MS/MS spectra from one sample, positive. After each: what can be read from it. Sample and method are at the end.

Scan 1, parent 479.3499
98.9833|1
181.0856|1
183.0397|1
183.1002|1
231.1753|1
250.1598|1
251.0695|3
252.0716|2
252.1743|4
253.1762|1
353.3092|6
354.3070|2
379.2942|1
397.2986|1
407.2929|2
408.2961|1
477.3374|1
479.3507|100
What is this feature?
Ion formula probably C30H48NaO3+. This scan alone may not settle the call. Observed at 579 s.

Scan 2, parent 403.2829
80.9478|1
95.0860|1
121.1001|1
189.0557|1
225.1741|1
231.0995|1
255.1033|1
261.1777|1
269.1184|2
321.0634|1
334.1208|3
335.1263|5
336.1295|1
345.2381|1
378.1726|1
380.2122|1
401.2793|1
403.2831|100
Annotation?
Ion formula probably C23H40NaO4+. This ion alone may not settle the call. Observed at 598 s.

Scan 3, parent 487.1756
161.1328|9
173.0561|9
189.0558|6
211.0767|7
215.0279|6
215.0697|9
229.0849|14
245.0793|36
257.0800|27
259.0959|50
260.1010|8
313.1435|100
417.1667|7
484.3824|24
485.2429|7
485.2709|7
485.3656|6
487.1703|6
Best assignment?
Likely formula C29H26O7 ([M+H]+, ion C29H27O7+). Class: Coumarins and derivatives. This scan alone may not settle the call. Observed at 573 s.
Peak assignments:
  161.1328 C12H17+
  215.0697 C13H11O3+
  259.0959 C15H15O4+
  313.1435 C19H21O4+
  487.1703 C29H27O7+ (precursor)

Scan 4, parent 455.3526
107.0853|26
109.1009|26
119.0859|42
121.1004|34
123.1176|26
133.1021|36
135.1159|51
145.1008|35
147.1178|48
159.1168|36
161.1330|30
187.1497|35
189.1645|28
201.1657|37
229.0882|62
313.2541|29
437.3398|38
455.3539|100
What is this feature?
Ion formula C30H47O3+; adduct and structure open. Observed at 589 s.
Peak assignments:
  107.0853 C8H11+
  109.1009 C8H13+
  119.0859 C9H11+
  121.1004 C9H13+
  123.1176 C9H15+
  133.1021 C10H13+
  145.1008 C11H13+
  147.1178 C11H15+
  159.1168 C12H15+
  161.1330 C12H17+
  189.1645 C14H21+
  455.3539 C30H47O3+ (precursor)

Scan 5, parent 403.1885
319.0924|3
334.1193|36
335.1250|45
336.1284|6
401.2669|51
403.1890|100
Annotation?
Likely formula C24H28O4 ([M+Na]+, ion C24H28NaO4+). Observed at 563 s.

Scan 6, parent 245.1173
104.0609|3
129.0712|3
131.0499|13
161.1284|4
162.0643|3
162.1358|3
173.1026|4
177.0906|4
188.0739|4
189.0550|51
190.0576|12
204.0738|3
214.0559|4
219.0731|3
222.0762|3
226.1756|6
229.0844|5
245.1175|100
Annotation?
Tentatively Osthole, COc1ccc2ccc(=O)oc2c1CC=C(C)C or a related isomer (C15H16O3, [M+H]+). Class: Coumarins and derivatives. Observed at 587 s.
Candidates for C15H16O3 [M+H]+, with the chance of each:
  35% Osthole, COc1ccc2ccc(=O)oc2c1CC=C(C)C
  65% not listed
Peak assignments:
  131.0499 C9H7O+
  177.0906 C11H13O2+ loss of C4H4O
  189.0550 C11H9O3+ loss of C4H8
  245.1175 C15H17O3+ (precursor)

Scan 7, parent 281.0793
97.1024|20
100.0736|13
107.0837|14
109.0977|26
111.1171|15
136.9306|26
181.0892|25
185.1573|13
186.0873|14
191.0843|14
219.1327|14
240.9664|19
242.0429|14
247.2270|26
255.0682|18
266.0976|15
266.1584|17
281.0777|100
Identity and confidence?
Ion formula probably C15H14NaO4+. This scan alone may not settle the call. Some main peaks are unassigned, so the spectrum may be mixed. Observed at 602 s.

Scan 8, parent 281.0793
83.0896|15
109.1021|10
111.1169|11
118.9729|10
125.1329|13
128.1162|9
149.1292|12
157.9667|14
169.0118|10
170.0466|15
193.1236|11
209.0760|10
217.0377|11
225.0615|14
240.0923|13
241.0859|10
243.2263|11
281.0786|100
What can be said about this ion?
Ion formula probably C15H14NaO4+. This scan alone may not settle the call. Observed at 599 s.

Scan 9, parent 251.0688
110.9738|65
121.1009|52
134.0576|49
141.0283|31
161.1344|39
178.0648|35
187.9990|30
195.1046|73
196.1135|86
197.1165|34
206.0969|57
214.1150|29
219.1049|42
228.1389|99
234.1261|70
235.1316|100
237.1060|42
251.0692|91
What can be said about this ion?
Ion formula probably C14H12NaO3+. This ion alone may not settle the call. Some main peaks are unassigned, so the spectrum may be mixed. Observed at 599 s.

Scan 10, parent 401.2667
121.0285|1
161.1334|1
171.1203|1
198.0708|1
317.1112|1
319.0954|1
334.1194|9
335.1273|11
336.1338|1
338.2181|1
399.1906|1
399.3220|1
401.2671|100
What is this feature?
Ion formula C23H38NaO4+; adduct and structure open. This ion alone may not settle the call. Observed at 566 s.

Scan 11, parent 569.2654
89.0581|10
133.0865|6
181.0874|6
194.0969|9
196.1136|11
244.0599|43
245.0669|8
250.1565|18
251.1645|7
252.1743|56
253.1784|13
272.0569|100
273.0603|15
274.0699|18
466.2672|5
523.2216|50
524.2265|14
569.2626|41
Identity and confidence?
Ion formula probably C34H37N2O6+. Observed at 563 s.

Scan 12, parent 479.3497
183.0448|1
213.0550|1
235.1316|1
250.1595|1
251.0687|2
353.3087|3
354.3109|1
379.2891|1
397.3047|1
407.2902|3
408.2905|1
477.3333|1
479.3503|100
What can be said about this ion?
Ion formula probably C30H48NaO3+. This scan alone may not settle the call. Observed at 578 s.

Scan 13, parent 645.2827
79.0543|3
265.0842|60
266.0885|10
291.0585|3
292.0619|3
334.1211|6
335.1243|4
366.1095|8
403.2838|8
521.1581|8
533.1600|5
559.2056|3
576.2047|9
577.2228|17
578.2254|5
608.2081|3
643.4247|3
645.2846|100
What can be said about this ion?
Ion formula probably C39H42NaO7+. Observed at 602 s.
Peak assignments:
  79.0543 C6H7+
  265.0842 C15H14NaO3+
  366.1095 C21H18O6+•
  645.2846 C39H42NaO7+ (precursor)

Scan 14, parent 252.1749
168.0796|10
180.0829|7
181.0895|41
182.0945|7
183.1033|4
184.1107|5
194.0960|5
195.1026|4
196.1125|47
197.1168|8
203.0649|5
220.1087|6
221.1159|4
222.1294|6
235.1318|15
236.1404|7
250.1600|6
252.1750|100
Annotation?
Likely formula C18H21N ([M+H]+, ion C18H22N+). Class: Indoles and derivatives. Observed at 560 s.
Peak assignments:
  181.0895 C13H11N+•
  194.0960 C14H12N+ loss of C4H10
  196.1125 C14H14N+ loss of C4H8
  252.1750 C18H22N+ (precursor)

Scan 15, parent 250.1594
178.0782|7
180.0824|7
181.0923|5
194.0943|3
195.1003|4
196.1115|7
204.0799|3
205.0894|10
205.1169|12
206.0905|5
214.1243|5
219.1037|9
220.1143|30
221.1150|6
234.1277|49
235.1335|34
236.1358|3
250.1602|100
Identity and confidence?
Ion formula C18H20N+; adduct and structure open. This scan alone may not settle the call. Observed at 576 s.

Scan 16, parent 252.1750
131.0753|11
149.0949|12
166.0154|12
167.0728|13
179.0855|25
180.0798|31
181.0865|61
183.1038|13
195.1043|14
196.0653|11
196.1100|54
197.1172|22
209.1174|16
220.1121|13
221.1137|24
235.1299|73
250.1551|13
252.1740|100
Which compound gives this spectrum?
Ion formula probably C18H22N+. Observed at 566 s.

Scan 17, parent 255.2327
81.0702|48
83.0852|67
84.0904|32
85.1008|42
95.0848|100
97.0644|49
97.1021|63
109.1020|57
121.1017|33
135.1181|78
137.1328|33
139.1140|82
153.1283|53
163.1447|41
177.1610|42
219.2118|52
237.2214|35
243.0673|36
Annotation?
Ion formula C16H31O2+; adduct and structure open. Observed at 549 s.

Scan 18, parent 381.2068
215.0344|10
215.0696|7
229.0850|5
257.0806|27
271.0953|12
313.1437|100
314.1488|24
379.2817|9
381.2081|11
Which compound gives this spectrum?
Likely formula C24H28O4 ([M+H]+, ion C24H29O4+). Class: Coumarins and derivatives. Observed at 568 s.
Candidates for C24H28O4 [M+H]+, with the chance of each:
  48% Ponfolin, C=CC(C)(C)Oc1c2c(c(C(C)(C)C=C)c3oc(=O)ccc13)OC(C)(C)C=C2
  6% Clausarin, C=CC(C)(C)c1cc2c(O)c3c(c(C(C)(C)C=C)c2oc1=O)OC(C)(C)C=C3
  46% not listed
Peak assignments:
  215.0344 C12H7O4+
  215.0696 C13H11O3+
  257.0806 C15H13O4+
  313.1437 C19H21O4+ loss of C5H8
  381.2081 C24H29O4+ (precursor)

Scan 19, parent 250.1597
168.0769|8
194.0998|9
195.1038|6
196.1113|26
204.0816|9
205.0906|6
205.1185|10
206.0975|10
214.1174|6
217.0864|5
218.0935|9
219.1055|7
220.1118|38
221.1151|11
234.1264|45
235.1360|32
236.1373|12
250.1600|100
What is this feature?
Ion formula C18H20N+; adduct and structure open. This scan alone may not settle the call. Observed at 574 s.

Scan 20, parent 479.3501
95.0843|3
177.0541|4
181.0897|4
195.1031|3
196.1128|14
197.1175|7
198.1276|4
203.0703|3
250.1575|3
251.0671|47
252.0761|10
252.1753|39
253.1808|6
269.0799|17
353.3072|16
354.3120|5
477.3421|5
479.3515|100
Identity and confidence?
Ion formula probably C30H48NaO3+. Observed at 580 s.

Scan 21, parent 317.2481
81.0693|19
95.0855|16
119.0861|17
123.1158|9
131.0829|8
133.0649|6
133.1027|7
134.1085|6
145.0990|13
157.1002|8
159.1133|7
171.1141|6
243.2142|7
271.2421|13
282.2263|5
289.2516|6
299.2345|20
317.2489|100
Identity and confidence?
Ion formula C21H33O2+; adduct and structure open. Observed at 578 s.

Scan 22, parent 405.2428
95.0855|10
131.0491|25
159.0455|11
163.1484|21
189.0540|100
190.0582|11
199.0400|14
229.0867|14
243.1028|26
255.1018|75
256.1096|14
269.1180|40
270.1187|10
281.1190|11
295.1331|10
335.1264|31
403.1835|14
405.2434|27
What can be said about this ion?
Low-mass fragments fit 163.1484 C12H19+, 95.0855 C7H11+. Formula: undetermined. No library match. Observed at 592 s.

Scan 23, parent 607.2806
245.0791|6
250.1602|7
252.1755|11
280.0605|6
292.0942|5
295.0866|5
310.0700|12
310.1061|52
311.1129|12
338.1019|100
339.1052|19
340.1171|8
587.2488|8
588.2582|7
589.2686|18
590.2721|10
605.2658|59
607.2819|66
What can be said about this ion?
Ion formula probably C37H39N2O6+. Observed at 583 s.

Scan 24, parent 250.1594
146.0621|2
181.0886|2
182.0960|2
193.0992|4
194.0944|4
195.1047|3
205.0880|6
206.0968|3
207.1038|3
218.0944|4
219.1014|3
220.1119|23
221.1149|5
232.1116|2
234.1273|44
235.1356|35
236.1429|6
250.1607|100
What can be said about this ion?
Likely formula C18H19N ([M+H]+, ion C18H20N+). Observed at 572 s.
Peak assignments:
  182.0960 C13H12N+ loss of C5H8
  206.0968 C15H12N+ loss of C3H8
  220.1119 C16H14N+ loss of C2H6
  234.1273 C17H16N+ loss of CH4
  235.1356 C17H17N+•
  236.1429 C17H18N+ loss of CH2
  250.1607 C18H20N+ (precursor)

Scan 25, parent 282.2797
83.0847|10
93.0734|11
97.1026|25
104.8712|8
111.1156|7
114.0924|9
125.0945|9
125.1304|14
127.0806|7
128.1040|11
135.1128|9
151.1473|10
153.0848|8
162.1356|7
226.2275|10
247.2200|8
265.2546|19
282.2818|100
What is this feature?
Formula: undetermined. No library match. Observed at 561 s.

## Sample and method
Organism: Citrus sinensis
Mass spectrometer: maXis 4G
Preparation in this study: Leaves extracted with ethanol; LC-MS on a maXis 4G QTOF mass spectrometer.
Material: leaf
Extract: ethanol
Method: maXis 4G LC-MS
Study: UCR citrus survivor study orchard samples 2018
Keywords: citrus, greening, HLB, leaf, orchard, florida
